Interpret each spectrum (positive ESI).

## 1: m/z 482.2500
60.0446 [2] 83.0856 [5] [C6H11+] 88.0393 [14] [C3H6NO2+] 95.0855 [2]
106.0498 [7] [C3H8NO3+] 109.1010 [3] 121.1013 [3] 123.1173 [2]
135.1169 [5] [C10H15+] 155.0100 [6] [C3H8O5P+] 184.0733 [39] [C5H15NO4P+] 205.1944 [2]
297.2422 [100] [C18H33O3+] 310.2384 [11] [C18H32NO3+]
Annotation: Tentatively the lipid LPS 15:1 (C21H40NO9P, [M+H]+). Confidence 0.66. tR 6.4 min.

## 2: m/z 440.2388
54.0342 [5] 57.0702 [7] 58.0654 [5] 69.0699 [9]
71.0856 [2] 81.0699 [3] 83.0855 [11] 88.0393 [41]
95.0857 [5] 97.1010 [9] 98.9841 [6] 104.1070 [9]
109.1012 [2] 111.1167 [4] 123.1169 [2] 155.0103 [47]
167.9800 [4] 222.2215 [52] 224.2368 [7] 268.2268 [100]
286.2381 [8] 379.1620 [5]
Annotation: Small ions: 104.1070 C5H14NO+, 97.1010 C7H13+, 88.0393 C3H6NO2+, 83.0855 C6H11+, 69.0699 C5H9+, 58.0654 C3H8N+, 57.0702 C4H9+, 54.0342 C3H4N+. Tentative formulas, best first: C19H39NO8P+ (94% of fragment height); C24H35NNaO5+ (94% of fragment height). tR 6.0 min.

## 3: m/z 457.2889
69.0699 [10] [C5H9+] 76.0393 [36] [C2H6NO2+] 81.0698 [19] [C6H9+] 83.0855 [9] [C6H11+]
84.0444 [24] [C4H6NO+] 95.0855 [31] [C7H11+] 97.1011 [11] [C7H13+] 102.0549 [26] [C4H8NO2+]
109.1012 [22] [C8H13+] 111.1167 [11] [C8H15+] 123.1168 [14] [C9H15+] 130.0499 [57] [C5H8NO3+]
137.1324 [9] [C10H17+] 141.0655 [8] [C6H9N2O2+] 142.0499 [73] [C6H8NO3+] 187.0712 [49] [C7H11N2O4+]
188.0552 [21] [C7H10NO5+] 205.0817 [100] [C7H13N2O5+] 207.2105 [19] [C15H27+] 217.1950 [29] [C16H25+]
235.2054 [28] [C16H27O+] 253.2162 [8] [C16H29O2+]
Annotation: Tentative composition C23H41N2O7+. Confidence 0.56. tR 6.0 min.

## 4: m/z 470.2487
57.0702 [9] [C4H9+] 60.0446 [6] [C2H6NO+] 67.0544 [2] 69.0699 [2]
71.0856 [6] [C5H11+] 81.0698 [3] 85.1012 [2] 88.0393 [43] [C3H6NO2+]
95.0855 [7] [C7H11+] 104.1067 [11] [C5H14NO+] 106.0497 [20] [C3H8NO3+] 109.1014 [7] [C8H13+]
155.0103 [27] [C3H8O5P+] 173.0210 [3] 184.0734 [11] [C5H15NO4P+] 185.0772 [3]
211.2056 [7] [C14H27O+] 285.2420 [100] [C17H33O3+] 298.2377 [3]
Annotation: Tentatively the lipid LPS 14:0 (C20H40NO9P, [M+H]+). Confidence 0.58. tR 6.3 min.

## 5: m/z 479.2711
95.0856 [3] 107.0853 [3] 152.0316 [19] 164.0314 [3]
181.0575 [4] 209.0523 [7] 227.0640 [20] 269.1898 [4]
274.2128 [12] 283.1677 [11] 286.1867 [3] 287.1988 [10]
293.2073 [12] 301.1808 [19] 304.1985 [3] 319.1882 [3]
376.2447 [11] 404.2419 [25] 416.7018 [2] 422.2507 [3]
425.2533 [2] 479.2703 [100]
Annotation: Losses from the precursor: C2H5NO2 to 404.2419. Small ions: 107.0853 C8H11+, 95.0856 C7H11+. tR 6.0 min.

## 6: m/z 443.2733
76.0392 [36] [C2H6NO2+] 81.0698 [30] [C6H9+] 84.0443 [17] [C4H6NO+] 95.0854 [39] [C7H11+]
97.1011 [20] [C7H13+] 102.0548 [15] [C4H8NO2+] 109.1011 [32] [C8H13+] 111.1168 [14] [C8H15+]
121.1010 [17] [C9H13+] 123.1167 [24] [C9H15+] 130.0498 [57] [C5H8NO3+] 133.1011 [12] [C10H13+]
137.0959 [11] [C9H13O+] 137.1323 [17] [C10H17+] 142.0498 [82] [C6H8NO3+] 187.0711 [51] [C7H11N2O4+]
188.0552 [22] [C7H10NO5+] 193.1949 [28] [C14H25+] 203.1793 [61] [C15H23+] 205.0816 [100] [C7H13N2O5+]
221.1897 [73] [C15H25O+] 239.2001 [21] [C15H27O2+]
Annotation: C22H39N2O7+; most likely C22H38N2O7 as [M+H]+. No structure assigned. Confidence 0.90. tR 5.8 min.

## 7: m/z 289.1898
102.0549 [6] [C4H8NO2+] 116.0705 [15] [C5H10NO2+] 193.0765 [17] 206.9812 [9]
224.9911 [16] 228.1255 [26] [C14H16N2O+•] 248.0064 [3] 257.1645 [100] [C16H21N2O+]
258.1722 [45] [C16H22N2O+•] 259.1806 [4] [C16H23N2O+] 274.1667 [5] 289.1905 [67] [C17H25N2O2+ precursor]
Annotation: Tentative composition C17H25N2O2+. Confidence 0.58. tR 5.8 min.

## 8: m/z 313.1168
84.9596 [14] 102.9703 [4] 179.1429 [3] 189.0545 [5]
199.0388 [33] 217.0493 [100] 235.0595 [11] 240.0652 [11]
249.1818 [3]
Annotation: Tentative formulas, best first: C17H17N2O4+ (58% of fragment height). The first would be C17H16N2O4 as [M+H]+. Under C17H17N2O4+: assigned ions: 240.0652 C14H10NO3+, 217.0493 C12H9O4+, 199.0388 C12H7O3+, 189.0545 C11H9O3+. tR 6.3 min.

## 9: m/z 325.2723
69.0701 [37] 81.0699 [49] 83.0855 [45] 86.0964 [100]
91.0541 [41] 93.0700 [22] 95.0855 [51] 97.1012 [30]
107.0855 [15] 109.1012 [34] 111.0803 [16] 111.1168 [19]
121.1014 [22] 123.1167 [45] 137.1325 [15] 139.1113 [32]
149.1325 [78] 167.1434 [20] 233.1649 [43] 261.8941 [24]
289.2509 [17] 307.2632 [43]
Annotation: Losses from the precursor: H2O to 307.2632. Small ions: 167.1434 C11H19O+, 149.1325 C11H17+, 139.1113 C9H15O+, 137.1325 C10H17+, 123.1167 C9H15+, 121.1014 C9H13+, 111.1168 C8H15+, 111.0803 C7H11O+, 109.1012 C8H13+, 107.0855 C8H11+, 97.1012 C7H13+, 95.0855 C7H11+, 93.0700 C7H9+, 91.0541 C7H7+, 86.0964 C5H12N+, 83.0855 C6H11+, 81.0699 C6H9+, 69.0701 C5H9+. tR 6.4 min.

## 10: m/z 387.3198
70.0652 [18] [C4H8N+] 105.0698 [51] [C8H9+] 106.0731 [2] 115.0865 [100] [C5H11N2O+]
116.0705 [8] [C5H10NO2+] 133.0974 [4] [C5H13N2O2+] 141.0659 [3] 333.2894 [3]
351.2987 [3]
Annotation: [M+H]+ of C21H42N2O4; probably 3-hydroxyhexadecanoyl ornithine, CCCCCCCCCCCCCC(O)CC(=O)NC(CCCN)C(=O)O or a near isomer. Confidence 0.76. tR 5.7 min.
Ranked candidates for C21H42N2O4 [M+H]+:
3-hydroxyhexadecanoyl ornithine, CCCCCCCCCCCCCC(O)CC(=O)NC(CCCN)C(=O)O (13%)
something else (87%)

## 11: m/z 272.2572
57.0702 [19] [C4H9+] 62.0602 [12] [C2H8NO+] 71.0855 [15] [C5H11+] 74.0601 [3] [C3H8NO+]
76.0393 [24] [C2H6NO2+] 85.1011 [8] [C6H13+] 90.0551 [1] 109.1012 [1]
113.0708 [15] 149.1325 [4] [C11H17+] 159.1165 [1] 188.0241 [3]
226.2526 [43] [C15H32N+] 230.2466 [1] 231.0549 [4] 231.1588 [2]
232.0139 [1] 253.1950 [3] 254.1983 [1] 254.2473 [5] [C16H32NO+]
255.2314 [4] [C16H31O2+] 272.2579 [100] [C16H34NO2+ precursor]
Annotation: Tentatively 2-(tetradecylamino)acetic acid, CCCCCCCCCCCCCCNCC(=O)O or a related isomer (C16H33NO2, [M+H]+). Likely class: Carboxylic acids and derivatives. Confidence 0.63. tR 6.1 min.
Ranked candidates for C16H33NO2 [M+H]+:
2-(tetradecylamino)acetic acid, CCCCCCCCCCCCCCNCC(=O)O (50%)
something else (50%)

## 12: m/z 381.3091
81.0701 [22] [C6H9+] 83.0856 [7] [C6H11+] 95.0856 [21] [C7H11+] 107.0854 [7] [C8H11+]
109.1012 [17] [C8H13+] 121.1012 [18] [C9H13+] 123.1167 [6] [C9H15+] 131.0855 [8] [C10H11+]
135.1166 [19] [C10H15+] 145.1015 [9] [C11H13+] 149.1327 [15] [C11H17+] 159.1171 [25] [C12H15+]
173.1327 [6] [C13H17+] 263.1999 [6] [C17H27O2+] 286.9644 [9] 301.2527 [14] [C21H33O+]
311.2367 [20] 328.2625 [18] [C22H34NO+] 329.2471 [100] 346.2735 [16] [C22H36NO2+]
347.2567 [16] 381.3145 [18] [C22H41N2O3+ precursor]
Annotation: Tentative composition C22H41N2O3+. This spectrum alone may not be enough to confirm it. Confidence 0.61. tR 5.8 min.

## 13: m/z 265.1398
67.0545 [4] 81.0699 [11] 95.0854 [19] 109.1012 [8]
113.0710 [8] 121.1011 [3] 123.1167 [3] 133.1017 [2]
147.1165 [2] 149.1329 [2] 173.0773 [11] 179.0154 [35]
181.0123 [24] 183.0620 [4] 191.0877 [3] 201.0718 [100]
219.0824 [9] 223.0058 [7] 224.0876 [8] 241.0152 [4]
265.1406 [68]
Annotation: Composition C13H22NaO4+; not identified further. Another ion of the same compound would help confirm this. Much of the strong signal is not assigned to this ion. tR 5.8 min.

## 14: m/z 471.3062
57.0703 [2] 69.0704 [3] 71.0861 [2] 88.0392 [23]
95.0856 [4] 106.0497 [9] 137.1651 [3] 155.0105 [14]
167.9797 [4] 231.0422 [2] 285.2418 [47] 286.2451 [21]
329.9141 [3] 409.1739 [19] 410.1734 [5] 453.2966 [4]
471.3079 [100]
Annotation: Tentative composition C27H44NaO5+. This scan alone may not settle the call. tR 6.2 min.

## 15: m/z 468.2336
60.0447 [3] 69.0700 [3] 83.0855 [4] [C6H11+] 86.0963 [5] [C5H12N+]
88.0394 [11] [C3H6NO2+] 95.0854 [3] 97.1010 [3] 106.0497 [8] [C3H8NO3+]
130.0499 [6] [C5H8NO3+] 155.0102 [4] [C3H8O5P+] 184.0732 [100] [C5H15NO4P+] 209.1899 [9] [C14H25O+]
283.2263 [90] [C17H31O3+] 296.2222 [10] [C17H30NO3+]
Annotation: Tentatively the lipid LPS 14:1 (C20H38NO9P, [M+H]+). Confidence 0.57. tR 6.1 min.

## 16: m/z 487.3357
76.0393 [28] [C2H6NO2+] 81.0699 [3] 83.0855 [3] 84.0444 [11] [C4H6NO+]
95.0854 [3] 97.1012 [3] 102.0550 [4] [C4H8NO2+] 109.1011 [2]
114.0549 [4] [C5H8NO2+] 121.1012 [3] 130.0498 [100] [C5H8NO3+] 141.0659 [7] [C6H9N2O2+]
142.0498 [63] [C6H8NO3+] 159.0769 [4] [C6H11N2O3+] 187.0712 [46] [C7H11N2O4+] 188.0551 [17] [C7H10NO5+]
205.0817 [87] [C7H13N2O5+] 247.2422 [3] 265.2529 [6] [C18H33O+] 282.2794 [4] [C18H36NO+]
405.1700 [2] 487.3376 [4] [C25H47N2O7+ precursor]
Annotation: C25H47N2O7+; most likely C25H46N2O7 as [M+H]+. No structure assigned. Likely class: Carboxylic acids and derivatives. Confidence 0.82. tR 6.3 min.
Ranked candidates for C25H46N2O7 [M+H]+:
CCCCCCC(O)CCCCCCCCCCC(=O)NC(CCC(=O)NCC(=O)O)C(=O)O (in silico) (17%)
something else (83%)

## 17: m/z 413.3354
70.0652 [18] [C4H8N+] 95.0854 [4] 113.0597 [10] [C6H9O2+] 115.0865 [100] [C5H11N2O+]
116.0705 [8] [C5H10NO2+] 123.0805 [3] 133.0977 [4] [C5H13N2O2+] 141.0658 [3]
215.1791 [6] [C16H23+] 253.1944 [18] 271.2044 [7] 281.2259 [3]
327.2321 [5] 395.2931 [4]
Annotation: C23H45N2O4+; most likely C23H44N2O4 as [M+H]+. No structure assigned. Confidence 0.91. tR 5.9 min.

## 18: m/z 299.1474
69.0336 [87] [C4H5O+] 81.0699 [14] [C6H9+] 83.0490 [31] [C5H7O+] 85.0285 [17] [C4H5O2+]
95.0854 [16] [C7H11+] 107.0855 [46] [C8H11+] 109.1014 [7] [C8H13+] 111.0439 [30] [C6H7O2+]
119.0855 [7] [C9H11+] 129.0545 [34] [C6H9O3+] 135.0803 [100] [C9H11O+] 135.1167 [12] [C10H15+]
147.0653 [20] [C6H11O4+] 161.1324 [7] [C12H17+] 202.0733 [7] 203.0697 [21] [C12H11O3+]
216.9716 [19] 217.0483 [8] 234.0395 [20] 234.9824 [12]
258.2789 [82] 281.2262 [19]
Annotation: Tentative composition C15H23O6+. Confidence 0.77. tR 6.3 min.

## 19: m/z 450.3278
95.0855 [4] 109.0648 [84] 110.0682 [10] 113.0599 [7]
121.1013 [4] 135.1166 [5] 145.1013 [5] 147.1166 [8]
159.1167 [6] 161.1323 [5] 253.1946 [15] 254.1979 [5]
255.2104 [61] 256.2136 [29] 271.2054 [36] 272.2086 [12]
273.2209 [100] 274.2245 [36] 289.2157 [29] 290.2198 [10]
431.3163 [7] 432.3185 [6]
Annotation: C27H45O5+; most likely C27H44O5 as [M+H]+. No structure assigned. The selected precursor is its M+1 isotope peak. Confidence 0.81. tR 5.8 min.

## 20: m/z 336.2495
95.0854 [2] 179.0164 [5] 180.0995 [70] [C8H15NNaO2+] 194.1155 [16] [C9H17NNaO2+]
198.8551 [2] 223.0066 [2] 336.2527 [100] [C18H35NNaO3+ precursor]
Annotation: Tentatively N-palmitoylglycine, CCCCCCCCCCCCCCCC(=O)NCC(=O)O or a related isomer (C18H35NO3, [M+Na]+). This scan alone may not settle the call. Confidence 0.52. tR 6.2 min.
Ranked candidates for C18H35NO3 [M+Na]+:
N-palmitoylglycine, CCCCCCCCCCCCCCCC(=O)NCC(=O)O (33%)
9-(nonanoylamino)nonanoic Acid, CCCCCCCCC(=O)NCCCCCCCCC(=O)O (5%)
something else (62%)

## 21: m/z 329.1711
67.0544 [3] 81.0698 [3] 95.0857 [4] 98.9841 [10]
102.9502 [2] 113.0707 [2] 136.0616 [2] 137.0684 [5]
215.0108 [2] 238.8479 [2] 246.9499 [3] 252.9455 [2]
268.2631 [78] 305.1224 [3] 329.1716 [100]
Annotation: Composition C18H26NaO4+; not identified further. Another ion of the same compound would help confirm this. tR 6.0 min.

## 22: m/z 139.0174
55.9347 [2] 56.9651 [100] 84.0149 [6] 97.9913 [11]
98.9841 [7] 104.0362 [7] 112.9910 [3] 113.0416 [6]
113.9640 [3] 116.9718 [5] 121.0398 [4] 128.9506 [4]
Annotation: Likely calcium adduct ion: CaC4H7N2O+. Confidence 0.92. tR 5.6 min.

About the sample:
Source: Ceratotherium simum
Acquired on: Q Exactive
Study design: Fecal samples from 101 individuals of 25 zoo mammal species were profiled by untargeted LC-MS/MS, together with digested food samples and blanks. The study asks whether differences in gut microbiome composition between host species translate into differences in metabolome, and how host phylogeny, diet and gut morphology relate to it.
Material: feces
Extract: 50% methanol
Method: LC-MS/MS, Q Exactive, DDA
Study: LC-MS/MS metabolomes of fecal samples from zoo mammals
